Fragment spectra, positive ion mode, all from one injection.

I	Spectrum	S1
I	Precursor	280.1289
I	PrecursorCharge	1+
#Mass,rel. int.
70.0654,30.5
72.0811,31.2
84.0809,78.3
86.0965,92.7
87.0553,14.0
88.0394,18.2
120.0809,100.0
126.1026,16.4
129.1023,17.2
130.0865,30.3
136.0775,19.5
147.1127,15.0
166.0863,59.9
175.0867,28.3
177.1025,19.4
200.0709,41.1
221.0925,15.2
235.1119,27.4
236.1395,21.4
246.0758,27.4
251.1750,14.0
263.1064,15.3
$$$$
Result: Tentatively asparaginyl-phenylalanine, NC(=O)CC(N)C(=O)NC(Cc1ccccc1)C(=O)O or a related isomer (C13H17N3O4, [M+H]+). (p = 0.68). Retention 63 s.
Structure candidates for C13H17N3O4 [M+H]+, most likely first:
  asparaginyl-phenylalanine, NC(=O)CC(N)C(=O)NC(Cc1ccccc1)C(=O)O (0.68)
  something else (0.32)
Fragment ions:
  70.0654 = C4H8N+
  72.0811 = C4H10N+
  84.0809 = C5H10N+
  86.0965 = C5H12N+
  87.0553 = C3H7N2O+
  88.0394 = C3H6NO2+
  120.0809 = C8H10N+
  126.1026 = C6H12N3+
  129.1023 = C6H13N2O+
  130.0865 = C6H12NO2+
  166.0863 = C9H12NO2+
  175.0867 = C10H11N2O+
  177.1025 = C10H13N2O+
  200.0709 = C12H10NO2+
  221.0925 = C11H13N2O3+
  236.1395 = C12H18N3O2+

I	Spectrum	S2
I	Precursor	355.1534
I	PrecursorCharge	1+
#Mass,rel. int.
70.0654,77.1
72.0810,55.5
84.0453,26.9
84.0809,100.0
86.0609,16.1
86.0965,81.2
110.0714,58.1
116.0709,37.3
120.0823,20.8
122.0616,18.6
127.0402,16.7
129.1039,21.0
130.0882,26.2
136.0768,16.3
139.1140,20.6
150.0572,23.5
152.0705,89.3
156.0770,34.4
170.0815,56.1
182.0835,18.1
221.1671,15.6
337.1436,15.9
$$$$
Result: Losses from the precursor: H2O to 337.1436. Fragments with one fitting formula: 116.0709 C5H10NO2+, 86.0965 C5H12N+, 86.0609 C4H8NO+, 84.0809 C5H10N+, 84.0453 C4H6NO+, 72.0810 C4H10N+, 70.0654 C4H8N+. Ranked ion formulas (unconfirmed): C13H27N2O7S+ (88% of fragment height). Retention 64 s.

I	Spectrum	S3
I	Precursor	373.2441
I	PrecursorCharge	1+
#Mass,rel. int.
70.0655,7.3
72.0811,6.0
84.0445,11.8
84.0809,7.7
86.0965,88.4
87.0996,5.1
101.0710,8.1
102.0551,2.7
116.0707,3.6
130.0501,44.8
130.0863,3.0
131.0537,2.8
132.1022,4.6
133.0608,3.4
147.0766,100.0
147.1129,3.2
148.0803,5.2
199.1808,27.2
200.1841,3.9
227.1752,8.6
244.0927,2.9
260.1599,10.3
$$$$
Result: Tentatively Ile-Ile-Gln, CCC(C)C(N)C(=O)NC(C(=O)NC(CCC(N)=O)C(=O)O)C(C)CC or a related isomer (C17H32N4O5, [M+H]+). (p = 0.52). Retention 65 s.
Structure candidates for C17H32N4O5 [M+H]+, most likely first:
  Leu-Leu-Gln, CC(C)CC(N)C(=O)NC(CC(C)C)C(=O)NC(CCC(N)=O)C(=O)O (0.12)
  Ile-Ile-Gln, CCC(C)C(N)C(=O)NC(C(=O)NC(CCC(N)=O)C(=O)O)C(C)CC (0.09)
  Leu-Ile-Gln, CCC(C)C(NC(=O)C(N)CC(C)C)C(=O)NC(CCC(N)=O)C(=O)O (0.08)
  Ile-Leu-Gln, CCC(C)C(N)C(=O)NC(CC(C)C)C(=O)NC(CCC(N)=O)C(=O)O (0.07)
  something else (0.64)
Fragment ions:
  70.0655 = C4H8N+
  72.0811 = C4H10N+
  84.0445 = C4H6NO+
  84.0809 = C5H10N+
  86.0965 = C5H12N+
  101.0710 = C4H9N2O+
  130.0501 = C5H8NO3+
  132.1022 = C6H14NO2+
  147.0766 = C5H11N2O3+
  199.1808 = C11H23N2O+
  227.1752 = C12H23N2O2+
  260.1599 = C11H22N3O4+

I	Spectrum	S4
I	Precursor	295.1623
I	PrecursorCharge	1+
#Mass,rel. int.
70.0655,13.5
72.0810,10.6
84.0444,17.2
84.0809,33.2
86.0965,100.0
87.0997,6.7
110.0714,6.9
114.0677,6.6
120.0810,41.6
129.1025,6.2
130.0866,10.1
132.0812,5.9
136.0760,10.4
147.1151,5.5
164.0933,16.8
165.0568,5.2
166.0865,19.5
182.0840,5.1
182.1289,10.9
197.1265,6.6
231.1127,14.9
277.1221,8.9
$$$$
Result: Likely H-Leu-Tyr-OH, CC(C)CC(N)C(=O)NC(Cc1ccc(O)cc1)C(=O)O or a close isomer (C15H22N2O4, [M+H]+). (p = 0.84). Retention 66 s.
Structure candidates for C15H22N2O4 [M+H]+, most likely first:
  Ile-Tyr, CCC(C)C(N)C(=O)NC(Cc1ccc(O)cc1)C(=O)O (0.27)
  H-Leu-Tyr-OH, CC(C)CC(N)C(=O)NC(Cc1ccc(O)cc1)C(=O)O (0.11)
  something else (0.62)
Fragment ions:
  70.0655 = C4H8N+
  72.0810 = C4H10N+
  84.0444 = C4H6NO+
  84.0809 = C5H10N+
  86.0965 = C5H12N+
  120.0810 = C8H10N+
  129.1025 = C6H13N2O+
  130.0866 = C6H12NO2+
  132.0812 = C9H10N+
  136.0760 = C8H10NO+
  164.0933 = C6H14NO4+
  166.0865 = C9H12NO2+
  231.1127 = C13H15N2O2+

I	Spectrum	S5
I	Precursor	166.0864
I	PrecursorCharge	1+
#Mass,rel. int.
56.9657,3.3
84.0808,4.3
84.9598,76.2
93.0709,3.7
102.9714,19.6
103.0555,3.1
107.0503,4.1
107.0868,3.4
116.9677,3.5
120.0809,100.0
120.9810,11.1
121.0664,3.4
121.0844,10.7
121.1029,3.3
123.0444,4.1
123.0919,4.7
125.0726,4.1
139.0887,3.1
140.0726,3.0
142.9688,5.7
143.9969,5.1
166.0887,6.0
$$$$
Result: Ion formula C9H12NO2+; adduct and structure open. May be an in-source fragment. Much of the strong signal is not assigned to this ion. Retention 66 s.

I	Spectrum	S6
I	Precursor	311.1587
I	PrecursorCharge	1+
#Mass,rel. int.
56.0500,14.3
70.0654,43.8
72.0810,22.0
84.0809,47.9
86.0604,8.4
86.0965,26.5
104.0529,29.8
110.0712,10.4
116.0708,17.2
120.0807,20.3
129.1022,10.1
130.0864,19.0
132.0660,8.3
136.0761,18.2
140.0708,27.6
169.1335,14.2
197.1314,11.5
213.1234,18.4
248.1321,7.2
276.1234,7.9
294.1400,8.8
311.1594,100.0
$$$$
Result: Ion formula probably C15H23N2O5+. (p = 0.51). Retention 66 s.
Fragment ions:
  56.0500 = C3H6N+
  70.0654 = C4H8N+
  72.0810 = C4H10N+
  84.0809 = C5H10N+
  86.0604 = C4H8NO+
  86.0965 = C5H12N+
  116.0708 = C5H10NO2+
  120.0807 = C8H10N+
  129.1022 = C6H13N2O+
  130.0864 = C6H12NO2+
  132.0660 = C5H10NO3+
  136.0761 = C8H10NO+
  140.0708 = C7H10NO2+
  169.1335 = C9H17N2O+
  213.1234 = C10H17N2O3+
  276.1234 = C15H18NO4+
  311.1594 = C15H23N2O5+ precursor

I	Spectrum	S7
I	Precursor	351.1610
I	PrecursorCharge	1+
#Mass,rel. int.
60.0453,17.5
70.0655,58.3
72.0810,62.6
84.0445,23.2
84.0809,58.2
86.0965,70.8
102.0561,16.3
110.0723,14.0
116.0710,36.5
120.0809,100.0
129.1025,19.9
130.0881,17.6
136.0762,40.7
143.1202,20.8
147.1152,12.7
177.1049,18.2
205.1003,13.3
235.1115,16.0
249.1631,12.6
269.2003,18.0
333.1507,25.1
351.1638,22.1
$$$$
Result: Ion C14H24N4NaO5+, likely [M+Na]+ of C14H24N4O5; structure open. This ion alone may not settle the call. (p = 0.70). Retention 67 s.
Fragment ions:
  60.0453 = C2H6NO+
  70.0655 = C4H8N+
  72.0810 = C4H10N+
  84.0445 = C4H6NO+
  84.0809 = C5H10N+
  86.0965 = C5H12N+
  102.0561 = C4H8NO2+
  110.0723 = C5H8N3+
  116.0710 = C5H10NO2+
  120.0809 = C8H10N+
  129.1025 = C6H13N2O+
  136.0762 = C8H10NO+
  333.1507 = C14H22N4NaO4+
  351.1638 = C14H24N4NaO5+ precursor

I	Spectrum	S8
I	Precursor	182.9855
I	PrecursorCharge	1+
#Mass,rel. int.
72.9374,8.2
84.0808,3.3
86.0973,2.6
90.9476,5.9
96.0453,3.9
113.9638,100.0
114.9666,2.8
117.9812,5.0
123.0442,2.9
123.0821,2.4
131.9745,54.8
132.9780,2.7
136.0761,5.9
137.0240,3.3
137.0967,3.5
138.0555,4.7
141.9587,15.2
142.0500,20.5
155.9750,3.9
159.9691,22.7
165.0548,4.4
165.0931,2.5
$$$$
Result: Likely inorganic or metal-containing ion. (p = 0.80). Retention 69 s.

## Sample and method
Organism or sample type: Mus musculus
MS platform: Q-Exactive
Preparation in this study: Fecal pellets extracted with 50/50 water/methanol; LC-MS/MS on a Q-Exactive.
This injection: treatment: intermittent hypoxia (IHH); cage: 1; setting: In chamber; medium: high-fat diet; time: collection 1; genotype: LDLR knockout; latitude and longitude as deposited: 32.84 N, 117.26 W; dose: 8 weeks; extract: 50/50 water/methanol; material: feces
Data set: Mouse Fecal Metabolites
Accession: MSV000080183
